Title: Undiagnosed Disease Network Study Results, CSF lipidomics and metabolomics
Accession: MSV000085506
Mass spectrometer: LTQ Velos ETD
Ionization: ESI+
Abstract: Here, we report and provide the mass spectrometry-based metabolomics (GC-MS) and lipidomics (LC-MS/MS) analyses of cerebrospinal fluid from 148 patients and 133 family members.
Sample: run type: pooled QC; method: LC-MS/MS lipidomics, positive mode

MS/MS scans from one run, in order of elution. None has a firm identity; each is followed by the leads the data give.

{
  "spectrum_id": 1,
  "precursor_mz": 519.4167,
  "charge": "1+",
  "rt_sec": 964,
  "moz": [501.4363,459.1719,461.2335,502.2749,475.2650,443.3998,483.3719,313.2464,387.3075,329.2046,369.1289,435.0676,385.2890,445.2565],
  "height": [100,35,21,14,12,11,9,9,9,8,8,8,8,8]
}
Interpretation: Best ion formula, uncertain: C31H55N2O4+. This scan alone may not settle the call.

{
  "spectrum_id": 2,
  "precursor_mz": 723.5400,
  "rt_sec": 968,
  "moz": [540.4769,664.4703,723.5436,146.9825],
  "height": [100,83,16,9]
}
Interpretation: A weak lead: SM 34:2;O2, C39H77N2O6P, [M+Na]+. (p = 0.55).
Peaks:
723.5436 = C39H77N2NaO6P+ (precursor)
664.4703 = C36H68NNaO6P+ loss of C3H9N
540.4769 = C34H63NNaO2+
146.9825 = C2H5NaO4P+

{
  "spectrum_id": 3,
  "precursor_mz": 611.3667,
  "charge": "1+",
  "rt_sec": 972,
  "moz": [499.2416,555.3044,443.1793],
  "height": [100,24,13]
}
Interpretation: Best ion formula, uncertain: C40H52O3P+. Likely class: Benzene and substituted derivatives. (p = 0.66).
Peaks:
555.3044 = C36H44O3P+ loss of C4H8
499.2416 = C32H36O3P+
443.1793 = C28H28O3P+
Possible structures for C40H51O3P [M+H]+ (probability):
CC(C)(C)c1ccc(OP(Oc2ccc(-c3ccccc3)cc2)Oc2ccc(C(C)(C)C)cc2C(C)(C)C)c(C(C)(C)C)c1 (in silico) 10%
not listed 90%

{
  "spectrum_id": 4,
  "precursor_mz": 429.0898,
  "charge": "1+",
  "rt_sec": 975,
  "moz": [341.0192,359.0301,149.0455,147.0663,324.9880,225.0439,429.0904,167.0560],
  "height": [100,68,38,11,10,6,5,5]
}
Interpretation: Reads as siloxane background ion. (p = 0.95)

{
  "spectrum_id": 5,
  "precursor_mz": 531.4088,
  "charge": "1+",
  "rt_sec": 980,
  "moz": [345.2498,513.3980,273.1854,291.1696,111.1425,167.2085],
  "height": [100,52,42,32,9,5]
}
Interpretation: Ion formula C30H59O5S+; adduct and structure open. This scan alone may not settle the call. Some main peaks are unassigned, so the spectrum may be mixed.

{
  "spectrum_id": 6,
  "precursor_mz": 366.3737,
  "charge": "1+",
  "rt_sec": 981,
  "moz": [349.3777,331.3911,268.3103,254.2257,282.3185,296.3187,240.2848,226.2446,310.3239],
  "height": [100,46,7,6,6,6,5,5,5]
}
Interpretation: Ion formula C24H48NO+; adduct and structure open. This scan alone may not settle the call. Some main peaks are unassigned, so the spectrum may be mixed.

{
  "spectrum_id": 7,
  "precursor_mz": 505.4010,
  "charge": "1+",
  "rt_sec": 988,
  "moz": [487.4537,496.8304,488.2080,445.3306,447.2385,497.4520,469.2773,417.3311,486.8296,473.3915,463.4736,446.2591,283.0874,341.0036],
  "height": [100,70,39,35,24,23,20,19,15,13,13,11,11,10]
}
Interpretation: Best ion formula, uncertain: C30H53N2O4+. This scan alone may not settle the call.

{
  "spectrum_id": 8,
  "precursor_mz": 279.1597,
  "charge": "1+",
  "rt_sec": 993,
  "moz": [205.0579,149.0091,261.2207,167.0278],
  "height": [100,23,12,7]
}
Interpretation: Best ion formula, uncertain: C16H23O4+. Some main peaks are unassigned, so the spectrum may be mixed.

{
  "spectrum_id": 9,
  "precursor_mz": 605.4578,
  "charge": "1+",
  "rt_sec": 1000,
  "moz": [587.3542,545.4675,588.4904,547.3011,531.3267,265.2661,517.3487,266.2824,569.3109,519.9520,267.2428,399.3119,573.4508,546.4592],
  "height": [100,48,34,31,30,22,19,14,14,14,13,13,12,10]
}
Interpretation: Best ion formula, uncertain: C32H65N2O6S+. Another ion of the same compound would help confirm this.

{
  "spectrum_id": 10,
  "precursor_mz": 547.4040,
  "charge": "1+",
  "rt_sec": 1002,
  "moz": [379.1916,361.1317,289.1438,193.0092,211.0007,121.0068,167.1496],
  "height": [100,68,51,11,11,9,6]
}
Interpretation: Best ion formula, uncertain: C30H59O6S+. This scan alone may not settle the call. Some main peaks are unassigned, so the spectrum may be mixed.

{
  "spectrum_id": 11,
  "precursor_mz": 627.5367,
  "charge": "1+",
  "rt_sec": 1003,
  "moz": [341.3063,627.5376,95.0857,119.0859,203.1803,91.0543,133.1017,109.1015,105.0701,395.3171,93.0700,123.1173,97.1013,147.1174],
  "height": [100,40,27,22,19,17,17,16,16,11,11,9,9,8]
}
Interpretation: Best ion formula, uncertain: C41H71O4+.
Peaks:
627.5376 = C41H71O4+ (precursor)
395.3171 = C24H43O4+
341.3063 = C21H41O3+
203.1803 = C15H23+
147.1174 = C11H15+
133.1017 = C10H13+
123.1173 = C9H15+
119.0859 = C9H11+
109.1015 = C8H13+
105.0701 = C8H9+
97.1013 = C7H13+
95.0857 = C7H11+
93.0700 = C7H9+
91.0543 = C7H7+

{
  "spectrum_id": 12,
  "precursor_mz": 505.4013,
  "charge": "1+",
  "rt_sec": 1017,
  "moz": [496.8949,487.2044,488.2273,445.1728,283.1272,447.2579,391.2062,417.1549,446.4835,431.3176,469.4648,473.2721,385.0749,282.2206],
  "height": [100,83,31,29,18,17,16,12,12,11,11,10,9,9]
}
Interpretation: Best ion formula, uncertain: C30H53N2O4+. This scan alone may not settle the call.

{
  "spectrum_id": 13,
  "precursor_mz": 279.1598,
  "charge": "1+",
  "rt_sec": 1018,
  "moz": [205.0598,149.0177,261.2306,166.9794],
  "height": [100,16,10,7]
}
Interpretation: Ion formula C16H23O4+; adduct and structure open. This scan alone may not settle the call. Some main peaks are unassigned, so the spectrum may be mixed.

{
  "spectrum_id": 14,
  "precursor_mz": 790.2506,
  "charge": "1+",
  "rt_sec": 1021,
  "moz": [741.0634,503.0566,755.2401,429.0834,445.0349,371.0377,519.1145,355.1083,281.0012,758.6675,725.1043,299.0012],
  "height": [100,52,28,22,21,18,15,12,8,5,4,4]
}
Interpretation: Reads as siloxane background ion. This scan alone may not settle the call. (p = 0.93)

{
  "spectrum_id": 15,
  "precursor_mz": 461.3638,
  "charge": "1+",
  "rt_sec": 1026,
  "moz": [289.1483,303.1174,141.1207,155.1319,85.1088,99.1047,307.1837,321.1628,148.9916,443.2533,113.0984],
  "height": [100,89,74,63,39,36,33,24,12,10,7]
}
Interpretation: Best ion formula, uncertain: C29H49O4+. This scan alone may not settle the call. Some main peaks are unassigned, so the spectrum may be mixed.

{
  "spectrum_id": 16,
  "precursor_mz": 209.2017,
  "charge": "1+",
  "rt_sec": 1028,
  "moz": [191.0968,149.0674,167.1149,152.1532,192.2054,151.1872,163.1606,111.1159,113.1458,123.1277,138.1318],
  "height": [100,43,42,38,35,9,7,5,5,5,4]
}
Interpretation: Ion formula C13H25N2+; adduct and structure open. This scan alone may not settle the call.

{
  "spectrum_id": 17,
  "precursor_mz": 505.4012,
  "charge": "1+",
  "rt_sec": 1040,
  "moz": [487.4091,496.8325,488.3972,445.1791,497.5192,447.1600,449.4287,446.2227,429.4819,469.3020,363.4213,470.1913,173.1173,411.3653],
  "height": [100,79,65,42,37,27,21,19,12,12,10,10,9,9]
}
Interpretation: Best ion formula, uncertain: C30H53N2O4+. This scan alone may not settle the call.

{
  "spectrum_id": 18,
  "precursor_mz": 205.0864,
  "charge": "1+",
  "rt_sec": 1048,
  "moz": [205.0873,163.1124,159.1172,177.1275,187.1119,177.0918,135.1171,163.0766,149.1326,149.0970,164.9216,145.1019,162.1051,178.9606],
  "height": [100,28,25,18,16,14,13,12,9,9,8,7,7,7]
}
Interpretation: Best ion formula, uncertain: C12H13O3+. This scan alone may not settle the call.

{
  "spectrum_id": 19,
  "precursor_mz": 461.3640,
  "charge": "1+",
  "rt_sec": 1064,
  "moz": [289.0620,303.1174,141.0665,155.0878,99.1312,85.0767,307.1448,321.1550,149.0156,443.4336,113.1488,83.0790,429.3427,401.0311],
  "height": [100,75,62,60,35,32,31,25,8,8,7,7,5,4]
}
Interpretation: Best ion formula, uncertain: C29H49O4+. This scan alone may not settle the call. Some main peaks are unassigned, so the spectrum may be mixed.

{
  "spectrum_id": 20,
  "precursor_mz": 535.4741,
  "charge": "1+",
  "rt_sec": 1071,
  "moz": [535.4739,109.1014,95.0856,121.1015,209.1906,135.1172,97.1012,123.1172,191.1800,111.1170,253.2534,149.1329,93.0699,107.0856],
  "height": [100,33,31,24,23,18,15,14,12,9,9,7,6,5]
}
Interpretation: Best ion formula, uncertain: C34H63O4+.
Peaks:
535.4739 = C34H63O4+ (precursor)
253.2534 = C17H33O+
209.1906 = C14H25O+
191.1800 = C14H23+
149.1329 = C11H17+
135.1172 = C10H15+
123.1172 = C9H15+
121.1015 = C9H13+
111.1170 = C8H15+
109.1014 = C8H13+
107.0856 = C8H11+
97.1012 = C7H13+
95.0856 = C7H11+
93.0699 = C7H9+

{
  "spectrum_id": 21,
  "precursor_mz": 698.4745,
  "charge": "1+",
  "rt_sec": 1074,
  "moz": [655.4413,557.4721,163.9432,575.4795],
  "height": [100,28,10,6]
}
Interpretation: Ion formula C36H70NNaO8P+; adduct and structure open. This scan alone may not settle the call. Some main peaks are unassigned, so the spectrum may be mixed.

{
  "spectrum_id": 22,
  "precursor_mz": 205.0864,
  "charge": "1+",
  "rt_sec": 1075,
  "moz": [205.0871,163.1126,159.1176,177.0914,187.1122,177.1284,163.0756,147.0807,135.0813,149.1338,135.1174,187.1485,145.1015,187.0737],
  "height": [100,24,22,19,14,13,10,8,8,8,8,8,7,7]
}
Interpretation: Best ion formula, uncertain: C12H13O3+. This scan alone may not settle the call.

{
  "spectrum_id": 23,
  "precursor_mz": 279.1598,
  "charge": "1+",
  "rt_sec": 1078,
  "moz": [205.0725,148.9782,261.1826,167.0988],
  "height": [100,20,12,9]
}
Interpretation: Ion formula C16H23O4+; adduct and structure open. This scan alone may not settle the call. Some main peaks are unassigned, so the spectrum may be mixed.

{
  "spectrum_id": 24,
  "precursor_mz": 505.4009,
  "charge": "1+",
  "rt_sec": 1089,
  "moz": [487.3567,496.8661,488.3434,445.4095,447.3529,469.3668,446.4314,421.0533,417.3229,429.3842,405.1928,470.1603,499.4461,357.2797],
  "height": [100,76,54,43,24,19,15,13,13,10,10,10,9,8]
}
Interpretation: Best ion formula, uncertain: C30H53N2O4+. This scan alone may not settle the call.

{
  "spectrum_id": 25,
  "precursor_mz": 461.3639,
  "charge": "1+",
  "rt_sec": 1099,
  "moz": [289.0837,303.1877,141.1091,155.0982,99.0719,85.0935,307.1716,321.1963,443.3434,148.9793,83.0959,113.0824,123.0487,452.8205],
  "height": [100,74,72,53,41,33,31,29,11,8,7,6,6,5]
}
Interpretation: Ion formula C29H49O4+; adduct and structure open. This scan alone may not settle the call. Some main peaks are unassigned, so the spectrum may be mixed.

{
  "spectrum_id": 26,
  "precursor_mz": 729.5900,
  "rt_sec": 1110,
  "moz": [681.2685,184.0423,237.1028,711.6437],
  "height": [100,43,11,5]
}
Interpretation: Best ion formula, uncertain: C41H82N2O6P+. This scan alone may not settle the call. Some main peaks are unassigned, so the spectrum may be mixed.

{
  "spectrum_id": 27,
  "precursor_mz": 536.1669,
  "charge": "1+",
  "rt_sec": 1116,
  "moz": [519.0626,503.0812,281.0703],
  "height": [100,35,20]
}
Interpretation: Reads as siloxane background ion. This scan alone may not settle the call. (p = 0.93)

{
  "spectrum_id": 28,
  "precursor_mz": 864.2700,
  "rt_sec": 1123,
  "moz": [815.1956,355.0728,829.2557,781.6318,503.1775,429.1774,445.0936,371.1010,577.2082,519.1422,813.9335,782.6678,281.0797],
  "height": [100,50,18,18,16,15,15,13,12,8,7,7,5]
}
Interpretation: Reads as siloxane background ion. This scan alone may not settle the call. (p = 0.93)

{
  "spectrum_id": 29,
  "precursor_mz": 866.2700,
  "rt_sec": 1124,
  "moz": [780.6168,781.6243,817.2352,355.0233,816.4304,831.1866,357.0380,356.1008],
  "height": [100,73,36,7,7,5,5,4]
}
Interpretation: Reads as siloxane background ion. This scan alone may not settle the call. (p = 0.91)
